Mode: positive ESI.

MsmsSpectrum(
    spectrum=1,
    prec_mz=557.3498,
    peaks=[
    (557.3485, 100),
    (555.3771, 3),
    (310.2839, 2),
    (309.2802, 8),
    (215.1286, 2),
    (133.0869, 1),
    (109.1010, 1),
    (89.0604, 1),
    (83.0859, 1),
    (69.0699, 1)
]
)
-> Low-mass fragments fit 133.0869 C6H13O3+, 109.1010 C8H13+, 89.0604 C4H9O2+, 83.0859 C6H11+, 69.0699 C5H9+. Retention 1214 s.

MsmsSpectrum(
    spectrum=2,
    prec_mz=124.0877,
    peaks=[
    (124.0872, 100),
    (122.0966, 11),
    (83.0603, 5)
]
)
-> Ion formula probably C6H10N3+. Retention 1046 s.

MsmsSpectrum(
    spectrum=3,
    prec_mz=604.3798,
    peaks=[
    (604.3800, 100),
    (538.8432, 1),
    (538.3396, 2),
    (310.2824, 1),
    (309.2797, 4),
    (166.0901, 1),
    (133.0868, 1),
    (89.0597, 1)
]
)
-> Low-mass fragments fit 133.0868 C6H13O3+, 89.0597 C4H9O2+. Retention 1202 s.

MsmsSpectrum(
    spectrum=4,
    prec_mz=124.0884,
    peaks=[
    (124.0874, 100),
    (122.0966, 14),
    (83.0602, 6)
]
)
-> Ion formula probably C6H10N3+. Retention 983 s.

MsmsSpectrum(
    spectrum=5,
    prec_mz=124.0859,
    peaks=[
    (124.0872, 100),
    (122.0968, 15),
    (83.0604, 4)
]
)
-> Ion formula probably C6H10N3+. Retention 1098 s.

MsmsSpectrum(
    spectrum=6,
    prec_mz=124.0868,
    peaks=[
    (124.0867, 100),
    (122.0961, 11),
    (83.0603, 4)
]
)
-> Ion formula probably C6H10N3+. This scan alone may not settle the call. Retention 1022 s.

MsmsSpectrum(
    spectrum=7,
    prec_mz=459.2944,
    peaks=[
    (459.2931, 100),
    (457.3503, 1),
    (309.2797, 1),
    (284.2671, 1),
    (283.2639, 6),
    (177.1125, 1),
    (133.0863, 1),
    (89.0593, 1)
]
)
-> Tentative formulas, best first: C24H43O8+ 0.35. Losses from the precursor: C6H8O6 to 283.2639. Low-mass fragments fit 89.0593 C4H9O2+. Retention 1187 s.

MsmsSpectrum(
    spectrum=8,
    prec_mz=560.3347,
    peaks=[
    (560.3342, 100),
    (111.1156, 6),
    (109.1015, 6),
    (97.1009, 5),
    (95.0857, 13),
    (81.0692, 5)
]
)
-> Ion formula probably C28H51NO8P+. Estimated probability 0.55. Retention 1066 s.

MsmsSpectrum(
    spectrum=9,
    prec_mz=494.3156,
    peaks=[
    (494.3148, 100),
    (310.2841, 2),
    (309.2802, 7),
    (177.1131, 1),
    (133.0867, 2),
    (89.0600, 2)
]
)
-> Low-mass fragments fit 133.0867 C6H13O3+, 89.0600 C4H9O2+. Retention 1199 s.

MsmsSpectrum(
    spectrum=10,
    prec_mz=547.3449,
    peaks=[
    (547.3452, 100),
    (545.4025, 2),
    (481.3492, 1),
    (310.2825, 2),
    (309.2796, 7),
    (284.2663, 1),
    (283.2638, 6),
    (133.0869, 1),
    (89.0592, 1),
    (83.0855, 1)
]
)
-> Low-mass fragments fit 133.0869 C6H13O3+, 89.0592 C4H9O2+, 83.0855 C6H11+. Retention 1190 s.

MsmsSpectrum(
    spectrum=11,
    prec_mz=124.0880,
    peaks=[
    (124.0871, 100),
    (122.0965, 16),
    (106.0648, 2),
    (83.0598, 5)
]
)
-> Ion formula probably C6H10N3+. Retention 1115 s.

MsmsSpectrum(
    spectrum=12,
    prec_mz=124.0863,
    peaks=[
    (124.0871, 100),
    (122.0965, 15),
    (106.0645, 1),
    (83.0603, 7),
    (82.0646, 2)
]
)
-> Ion formula probably C6H10N3+. Retention 1166 s.

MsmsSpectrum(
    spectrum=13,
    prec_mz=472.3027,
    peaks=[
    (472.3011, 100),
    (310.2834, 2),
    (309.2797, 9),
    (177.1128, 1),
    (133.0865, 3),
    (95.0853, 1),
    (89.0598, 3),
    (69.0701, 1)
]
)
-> Low-mass fragments fit 133.0865 C6H13O3+, 95.0853 C7H11+, 89.0598 C4H9O2+, 69.0701 C5H9+. Retention 1198 s.

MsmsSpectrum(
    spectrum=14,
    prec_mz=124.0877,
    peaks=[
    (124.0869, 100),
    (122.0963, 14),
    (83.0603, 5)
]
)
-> Ion formula probably C6H10N3+. Retention 1083 s.

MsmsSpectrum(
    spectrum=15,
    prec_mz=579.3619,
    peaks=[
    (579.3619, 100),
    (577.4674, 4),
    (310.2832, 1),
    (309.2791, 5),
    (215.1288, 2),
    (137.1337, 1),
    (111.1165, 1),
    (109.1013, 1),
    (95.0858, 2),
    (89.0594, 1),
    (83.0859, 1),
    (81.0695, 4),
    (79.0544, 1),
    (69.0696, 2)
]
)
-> Low-mass fragments fit 137.1337 C10H17+, 111.1165 C8H15+, 109.1013 C8H13+, 95.0858 C7H11+, 89.0594 C4H9O2+, 81.0695 C6H9+, 79.0544 C6H7+, 69.0696 C5H9+. Retention 1215 s.

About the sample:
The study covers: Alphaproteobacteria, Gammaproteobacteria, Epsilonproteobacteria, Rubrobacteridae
Mass spectrometer: maXis
Method: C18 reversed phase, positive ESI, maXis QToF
Material: bacterial cells
Extract: acetone extract of biomass
Study: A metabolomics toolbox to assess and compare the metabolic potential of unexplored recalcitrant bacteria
